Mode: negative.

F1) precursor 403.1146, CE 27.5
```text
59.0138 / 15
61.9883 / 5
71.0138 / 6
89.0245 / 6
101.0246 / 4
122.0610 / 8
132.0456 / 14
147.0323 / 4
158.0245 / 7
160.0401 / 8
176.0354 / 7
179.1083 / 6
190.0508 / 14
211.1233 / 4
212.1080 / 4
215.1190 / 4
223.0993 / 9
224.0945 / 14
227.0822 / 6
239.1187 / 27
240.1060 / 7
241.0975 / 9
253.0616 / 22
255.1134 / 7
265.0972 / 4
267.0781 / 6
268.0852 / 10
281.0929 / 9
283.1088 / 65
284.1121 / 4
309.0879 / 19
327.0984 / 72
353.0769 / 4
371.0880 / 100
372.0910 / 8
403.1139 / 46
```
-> C19H19N2O8-; most likely C19H20N2O8 as [M-H]-. No structure assigned.

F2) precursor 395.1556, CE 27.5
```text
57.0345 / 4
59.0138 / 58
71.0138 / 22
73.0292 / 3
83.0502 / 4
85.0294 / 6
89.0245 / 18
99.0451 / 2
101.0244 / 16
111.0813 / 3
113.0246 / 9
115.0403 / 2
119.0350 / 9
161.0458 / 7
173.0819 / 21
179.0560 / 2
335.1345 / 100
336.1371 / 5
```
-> Composition C16H27O11-; not identified further. Estimated probability 0.97.
Fragment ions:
- 173.0819 C8H13O4-
- 161.0458 C6H9O5-
- 119.0350 C4H7O4-
- 113.0246 C5H5O3-
- 101.0244 C4H5O3-
- 89.0245 C3H5O3-
- 85.0294 C4H5O2-
- 83.0502 C5H7O-
- 71.0138 C3H3O2-
- 59.0138 C2H3O2-
- 57.0345 C3H5O-

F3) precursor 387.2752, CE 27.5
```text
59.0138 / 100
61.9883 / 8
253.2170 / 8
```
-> Likely the lipid MG 16:1 (C19H36O4, [M+CH3COO]-). Estimated probability 0.78.
Fragment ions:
- 253.2170 C16H29O2- (C5H10O4 lost)
- 59.0138 C2H3O2-

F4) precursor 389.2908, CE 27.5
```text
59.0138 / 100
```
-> C21H41O6-; most likely C21H42O6 as [M-H]-. No structure assigned. Estimated probability 0.77.
Fragment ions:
- 59.0138 C2H3O2-

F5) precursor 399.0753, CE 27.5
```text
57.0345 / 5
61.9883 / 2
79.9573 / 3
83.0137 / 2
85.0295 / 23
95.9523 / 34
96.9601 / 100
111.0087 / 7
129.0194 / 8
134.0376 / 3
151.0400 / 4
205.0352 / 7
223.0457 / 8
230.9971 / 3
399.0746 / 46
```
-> Candidate ion formulas, none certain: C17H19O9S- 0.63. The first would be C17H20O9S as [M-H]-. Assuming C17H19O9S-: assigned ions: 223.0457 C7H11O8-, 205.0352 C7H9O7-, 129.0194 C5H5O4-, 111.0087 C5H3O3-, 96.9601 HO4S-, 85.0295 C4H5O2-, 57.0345 C3H5O-.

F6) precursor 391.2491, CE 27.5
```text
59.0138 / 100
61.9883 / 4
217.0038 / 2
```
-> C23H35O5-; most likely C23H36O5 as [M-H]-. No structure assigned. Estimated probability 0.81.
Fragment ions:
- 59.0138 C2H3O2-

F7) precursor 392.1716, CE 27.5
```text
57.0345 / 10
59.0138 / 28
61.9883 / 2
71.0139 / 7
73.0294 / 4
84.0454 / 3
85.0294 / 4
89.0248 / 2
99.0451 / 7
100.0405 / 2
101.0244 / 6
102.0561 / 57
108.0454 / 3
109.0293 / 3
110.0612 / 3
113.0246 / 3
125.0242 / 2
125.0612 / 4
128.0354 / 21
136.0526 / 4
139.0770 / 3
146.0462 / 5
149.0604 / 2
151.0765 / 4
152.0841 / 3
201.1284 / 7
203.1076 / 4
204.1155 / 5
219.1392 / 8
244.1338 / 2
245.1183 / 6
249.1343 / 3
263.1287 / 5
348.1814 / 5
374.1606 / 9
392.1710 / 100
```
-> [M-H]- of C20H27NO7; a weak lead is CC(C=CC1(O)C(C)=CC(=O)CC1(C)C)=CC(=O)NC(CCC(=O)O)C(=O)O or something close to it. Estimated probability 0.50.
Fragment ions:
- 392.1710 precursor
- 348.1814 C19H26NO5- (CO2 lost)
- 263.1287 C15H19O4- (C5H7NO3 lost)
- 249.1343 C11H21O6- (C9H5NO lost)
- 245.1183 C15H17O3- (C5H9NO4 lost)
- 219.1392 C14H19O2- (C6H7NO5 lost)
- 203.1076 C13H15O2- (C7H11NO5 lost)
- 201.1284 C14H17O- (C6H9NO6 lost)
- 151.0765 C9H11O2-
- 146.0462 C5H8NO4-
- 139.0770 C8H11O2-
- 128.0354 C5H6NO3-
- 125.0612 C7H9O2-
- 125.0242 C6H5O3-
- 113.0246 C5H5O3-
- 110.0612 C6H8NO-
- 109.0293 C6H5O2-
- 108.0454 C6H6NO-
- 102.0561 C4H8NO2-
- 101.0244 C4H5O3-
- 99.0451 C5H7O2-
- 85.0294 C4H5O2-
- 84.0454 C4H6NO-
- 73.0294 C3H5O2-
- 71.0139 C3H3O2-
- 59.0138 C2H3O2-
- 57.0345 C3H5O-
Ranked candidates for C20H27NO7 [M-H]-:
- CC(C=CC1(O)C(C)=CC(=O)CC1(C)C)=CC(=O)NC(CCC(=O)O)C(=O)O 0.32
- not listed 0.68

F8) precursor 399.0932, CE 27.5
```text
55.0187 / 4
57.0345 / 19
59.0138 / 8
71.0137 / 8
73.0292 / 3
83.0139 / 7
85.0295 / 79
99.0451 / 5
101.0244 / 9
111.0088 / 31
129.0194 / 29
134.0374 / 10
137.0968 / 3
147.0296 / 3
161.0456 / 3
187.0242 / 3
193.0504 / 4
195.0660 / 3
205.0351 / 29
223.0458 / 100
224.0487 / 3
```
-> [M-H]- of C17H20O11; a weak lead is COc1cc(C=CC(=O)OC(C(=O)O)C(O)C(OC)C(O)C(=O)O)ccc1O or something close to it. Estimated probability 0.52.
Fragment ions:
- 223.0458 C7H11O8- (C10H8O3 lost)
- 205.0351 C7H9O7- (C10H10O4 lost)
- 129.0194 C5H5O4-
- 111.0088 C5H3O3-
- 101.0244 C4H5O3-
- 99.0451 C5H7O2-
- 85.0295 C4H5O2-
- 83.0139 C4H3O2-
- 71.0137 C3H3O2-
- 59.0138 C2H3O2-
- 57.0345 C3H5O-
Ranked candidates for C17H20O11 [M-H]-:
- COc1cc(C=CC(=O)OC(C(=O)O)C(O)C(OC)C(O)C(=O)O)ccc1O 0.23
- not listed 0.77

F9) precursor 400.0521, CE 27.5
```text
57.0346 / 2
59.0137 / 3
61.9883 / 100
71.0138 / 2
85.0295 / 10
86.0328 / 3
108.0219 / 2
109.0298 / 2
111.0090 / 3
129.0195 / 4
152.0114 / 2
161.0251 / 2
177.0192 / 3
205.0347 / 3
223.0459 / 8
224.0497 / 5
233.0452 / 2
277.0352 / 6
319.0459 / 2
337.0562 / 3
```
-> Best ion formula, uncertain: C15H14NO12-. Estimated probability 0.57.
Fragment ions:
- 277.0352 C13H9O7- (C2H5NO5 lost)
- 85.0295 C4H5O2-

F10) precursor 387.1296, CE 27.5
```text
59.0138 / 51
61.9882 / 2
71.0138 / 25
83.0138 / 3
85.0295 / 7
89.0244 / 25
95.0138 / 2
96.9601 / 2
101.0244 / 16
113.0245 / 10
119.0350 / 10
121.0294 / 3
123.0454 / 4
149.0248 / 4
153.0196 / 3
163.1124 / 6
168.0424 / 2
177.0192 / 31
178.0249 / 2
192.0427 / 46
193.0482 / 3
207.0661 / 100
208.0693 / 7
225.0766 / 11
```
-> [M-H]- of C17H24O10; a weak lead is COc1cc(C(=O)CCOC2OC(CO)C(O)C(O)C2O)cc(OC)c1O or something close to it. Estimated probability 0.51.
Fragment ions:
- 225.0766 C11H13O5- (C6H10O5 lost)
- 207.0661 C11H11O4- (C6H12O6 lost)
- 192.0427 C10H8O4-•
- 177.0192 C9H5O4-
- 163.1124 C11H15O-
- 119.0350 C4H7O4-
- 113.0245 C5H5O3-
- 101.0244 C4H5O3-
- 89.0244 C3H5O3-
- 85.0295 C4H5O2-
- 71.0138 C3H3O2-
- 59.0138 C2H3O2-
Ranked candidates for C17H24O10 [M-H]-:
- COc1cc(C(=O)CCOC2OC(CO)C(O)C(O)C2O)cc(OC)c1O 0.20
- not listed 0.80

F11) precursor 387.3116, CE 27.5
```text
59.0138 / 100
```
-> Best ion formula, uncertain: C22H43O5-. Estimated probability 0.81.
Fragment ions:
- 59.0138 C2H3O2-

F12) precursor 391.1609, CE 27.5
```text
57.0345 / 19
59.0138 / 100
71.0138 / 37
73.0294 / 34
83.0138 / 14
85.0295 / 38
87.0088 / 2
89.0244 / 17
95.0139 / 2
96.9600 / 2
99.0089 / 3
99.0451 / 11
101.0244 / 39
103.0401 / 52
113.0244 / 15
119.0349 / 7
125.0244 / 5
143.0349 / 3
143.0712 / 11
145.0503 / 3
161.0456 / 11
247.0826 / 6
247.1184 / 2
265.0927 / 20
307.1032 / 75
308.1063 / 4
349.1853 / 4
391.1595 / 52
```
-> Small ions: 113.0244 C5H5O3-, 103.0401 C4H7O3-, 101.0244 C4H5O3-, 99.0451 C5H7O2-, 89.0244 C3H5O3-, 85.0295 C4H5O2-, 83.0138 C4H3O2-, 73.0294 C3H5O2-, 71.0138 C3H3O2-, 59.0138 C2H3O2-, 57.0345 C3H5O-. Often a marker: 113.0244 (hexuronic acid or hexose fragment), 89.0244 (lactate); isomers are possible.

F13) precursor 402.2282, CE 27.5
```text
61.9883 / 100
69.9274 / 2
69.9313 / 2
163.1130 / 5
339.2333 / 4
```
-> Small ions: 163.1130 C11H15O-. Candidate ion formulas, none certain: C23H32NO5- 0.81.

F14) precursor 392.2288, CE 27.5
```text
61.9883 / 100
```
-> Best ion formula, uncertain: C18H34NO8-. Estimated probability 0.67.

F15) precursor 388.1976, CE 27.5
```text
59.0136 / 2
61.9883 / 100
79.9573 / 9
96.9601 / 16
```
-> Best ion formula, uncertain: C18H30NO8-. Estimated probability 0.56.

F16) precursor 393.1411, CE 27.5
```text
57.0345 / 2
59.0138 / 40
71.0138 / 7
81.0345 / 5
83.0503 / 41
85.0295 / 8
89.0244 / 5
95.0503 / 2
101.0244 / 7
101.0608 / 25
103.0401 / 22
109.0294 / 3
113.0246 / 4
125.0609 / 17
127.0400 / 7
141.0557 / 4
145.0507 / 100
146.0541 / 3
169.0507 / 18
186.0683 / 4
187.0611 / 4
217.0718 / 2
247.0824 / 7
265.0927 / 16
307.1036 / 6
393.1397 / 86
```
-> Candidate ion formulas, none certain: C16H25O11- 0.84; C17H21N4O7- 0.16. The first would be C16H26O11 as [M-H]-. Assuming C16H25O11-: main product ions: 307.1036 C12H19O9-, 265.0927 C10H17O8-, 247.0824 C10H15O7-, 169.0507 C8H9O4-, 145.0507 C6H9O4-, 127.0400 C6H7O3-, 125.0609 C7H9O2-, 103.0401 C4H7O3-, 101.0608 C5H9O2-, 101.0244 C4H5O3-, 89.0244 C3H5O3-, 85.0295 C4H5O2-, 83.0503 C5H7O-, 81.0345 C5H5O-, 71.0138 C3H3O2-, 59.0138 C2H3O2-.

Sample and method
Species named by the depositors: Melia azedarach
Mass spectrometer: Q Exactive
Study: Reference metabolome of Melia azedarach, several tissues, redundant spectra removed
